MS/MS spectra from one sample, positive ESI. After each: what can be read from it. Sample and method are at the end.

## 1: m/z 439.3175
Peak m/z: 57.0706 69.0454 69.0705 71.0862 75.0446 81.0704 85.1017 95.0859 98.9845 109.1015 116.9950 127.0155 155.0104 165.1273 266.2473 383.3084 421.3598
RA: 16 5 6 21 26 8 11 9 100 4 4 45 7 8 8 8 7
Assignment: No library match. Formula: undetermined. By mass alone: 95.0859 C7H11+, 85.1017 C6H13+, 81.0704 C6H9+, 75.0446 C3H7O2+, 71.0862 C5H11+, 69.0705 C5H9+. Observed at 15.3 min.

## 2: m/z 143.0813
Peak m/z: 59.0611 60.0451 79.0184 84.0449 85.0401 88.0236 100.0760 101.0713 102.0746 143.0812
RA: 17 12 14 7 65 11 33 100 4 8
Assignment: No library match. Formula: undetermined. By mass alone: 101.0713 C4H9N2O+, 100.0760 C5H10NO+, 85.0401 C3H5N2O+, 84.0449 C4H6NO+, 60.0451 C2H6NO+, 59.0611 C2H7N2+. Observed at 15.2 min.

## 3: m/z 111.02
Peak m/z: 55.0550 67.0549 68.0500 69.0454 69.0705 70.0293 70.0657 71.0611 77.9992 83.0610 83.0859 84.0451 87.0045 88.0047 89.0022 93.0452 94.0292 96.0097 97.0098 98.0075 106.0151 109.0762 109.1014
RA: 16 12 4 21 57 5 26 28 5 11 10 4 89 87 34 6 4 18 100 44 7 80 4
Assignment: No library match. Formula: undetermined. Observed at 15.2 min.

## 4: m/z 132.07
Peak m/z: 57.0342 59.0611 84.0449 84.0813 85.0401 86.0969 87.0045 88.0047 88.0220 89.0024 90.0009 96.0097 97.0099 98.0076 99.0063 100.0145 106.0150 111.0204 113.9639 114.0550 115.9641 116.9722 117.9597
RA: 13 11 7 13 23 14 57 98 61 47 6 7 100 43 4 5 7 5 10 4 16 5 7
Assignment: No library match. Formula: undetermined. Observed at 15.3 min.

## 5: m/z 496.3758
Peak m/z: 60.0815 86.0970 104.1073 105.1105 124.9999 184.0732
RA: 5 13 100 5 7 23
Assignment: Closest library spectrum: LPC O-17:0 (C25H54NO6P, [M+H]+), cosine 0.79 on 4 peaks; too weak to name it. Formula: undetermined. By mass alone: 104.1073 C5H14NO+, 86.0970 C5H12N+. Commonly read as 104.1073 (choline), though other structures fit. Observed at 15.3 min.

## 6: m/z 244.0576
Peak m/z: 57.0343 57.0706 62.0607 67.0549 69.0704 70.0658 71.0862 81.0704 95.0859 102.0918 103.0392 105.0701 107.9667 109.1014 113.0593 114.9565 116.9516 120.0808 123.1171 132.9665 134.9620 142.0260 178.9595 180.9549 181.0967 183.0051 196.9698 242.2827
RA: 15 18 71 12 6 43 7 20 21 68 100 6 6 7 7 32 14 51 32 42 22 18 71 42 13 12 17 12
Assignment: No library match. Formula: undetermined. By mass alone: 120.0808 C8H10N+, 105.0701 C8H9+, 103.0392 C4H7O3+, 102.0918 C5H12NO+, 81.0704 C6H9+, 70.0658 C4H8N+, 69.0704 C5H9+, 67.0549 C5H7+, 62.0607 C2H8NO+. Commonly read as 120.0808 (phenylalanine immonium), 70.0658 (proline immonium), though other structures fit. Observed at 15.2 min.

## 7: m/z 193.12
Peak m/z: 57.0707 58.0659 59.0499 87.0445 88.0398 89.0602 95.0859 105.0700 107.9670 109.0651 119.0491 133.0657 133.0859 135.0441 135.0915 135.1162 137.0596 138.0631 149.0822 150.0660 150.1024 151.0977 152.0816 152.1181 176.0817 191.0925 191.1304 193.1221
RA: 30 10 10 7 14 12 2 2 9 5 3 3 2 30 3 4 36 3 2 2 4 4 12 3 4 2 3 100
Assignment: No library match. Formula: undetermined. By mass alone: 152.1181 C8H14N3+, 152.0816 C7H10N3O+, 150.1024 C8H12N3+, 149.0822 C7H9N4+, 135.0915 C8H11N2+, 133.0859 C6H13O3+, 95.0859 C7H11+, 89.0602 C4H9O2+, 88.0398 C3H6NO2+, 87.0445 C4H7O2+, 59.0499 C3H7O+, 58.0659 C3H8N+. Commonly read as 89.0602 (polyethylene glycol unit), though other structures fit. Observed at 15.2 min.

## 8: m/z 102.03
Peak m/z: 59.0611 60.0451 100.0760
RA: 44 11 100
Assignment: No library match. Formula: undetermined. Observed at 15.2 min.

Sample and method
Species: Nostoc punctiforme
Mass spectrometer: Q Exactive
Preparation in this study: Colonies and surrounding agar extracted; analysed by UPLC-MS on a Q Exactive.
Genotype: pks2 knockout
Strain: ATCC 29133 (PCC 73102)
Extract: colony and surrounding agar
Medium: BG110 agar (no nitrogen)
Project: Nostoc punctiforme ATCC 29133
